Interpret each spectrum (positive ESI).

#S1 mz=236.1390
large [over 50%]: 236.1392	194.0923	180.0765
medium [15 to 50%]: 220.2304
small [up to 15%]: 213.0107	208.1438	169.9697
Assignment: Tentative composition C12H18N3O2+. Confidence 0.77. RT 173 s.
Peaks:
180.0765 C8H10N3O2+
194.0923 C9H12N3O2+
208.1438 C11H18N3O+
236.1392 precursor

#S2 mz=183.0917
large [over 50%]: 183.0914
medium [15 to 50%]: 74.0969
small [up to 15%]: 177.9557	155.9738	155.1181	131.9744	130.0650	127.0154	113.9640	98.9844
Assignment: Tentative composition C12H11N2+. This ion alone may not settle the call. RT 175 s.

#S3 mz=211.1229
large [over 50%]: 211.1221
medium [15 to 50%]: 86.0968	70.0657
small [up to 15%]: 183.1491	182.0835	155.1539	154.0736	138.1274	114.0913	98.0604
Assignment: Ion C14H15N2+, likely [M+H]+ of C14H14N2; structure open. RT 176 s.

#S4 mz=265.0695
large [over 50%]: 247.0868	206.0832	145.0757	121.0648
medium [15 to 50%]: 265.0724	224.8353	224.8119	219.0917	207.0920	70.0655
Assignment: Composition C12H10N4NaO2+; not identified further. This ion alone may not settle the call. RT 176 s.

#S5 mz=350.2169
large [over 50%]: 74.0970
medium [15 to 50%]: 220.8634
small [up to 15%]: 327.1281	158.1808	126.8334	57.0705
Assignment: Fragments with one fitting formula: 74.0970 C4H12N+. Ranked ion formulas (unconfirmed): C16H32NO7+ (29% of fragment height). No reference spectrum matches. RT 178 s.

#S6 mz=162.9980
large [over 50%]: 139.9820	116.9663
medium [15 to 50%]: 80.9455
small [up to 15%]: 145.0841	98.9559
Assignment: Likely inorganic or metal-containing ion. Confidence 0.80. RT 179 s.

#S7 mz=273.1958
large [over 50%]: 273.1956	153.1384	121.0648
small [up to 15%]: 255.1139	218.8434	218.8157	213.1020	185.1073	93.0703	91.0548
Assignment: Tentative composition C17H25N2O+. Confidence 0.50. RT 179 s.
Peaks:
91.0548 C7H7+
93.0703 C7H9+
121.0648 C8H9O+
153.1384 C9H17N2+
185.1073 C12H13N2+
273.1956 precursor

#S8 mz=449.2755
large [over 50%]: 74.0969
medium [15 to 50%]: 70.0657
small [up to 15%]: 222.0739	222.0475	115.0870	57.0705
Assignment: Fragments with one fitting formula: 115.0870 C5H11N2O+, 74.0969 C4H12N+. No formula scored well. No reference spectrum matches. RT 182 s.

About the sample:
Organism or sample type: Escherichia coli
Acquired on: Q Exactive HF
Preparation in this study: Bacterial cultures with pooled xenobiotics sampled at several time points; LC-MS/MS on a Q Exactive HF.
Time: time point 0
Method: Q Exactive HF
Study: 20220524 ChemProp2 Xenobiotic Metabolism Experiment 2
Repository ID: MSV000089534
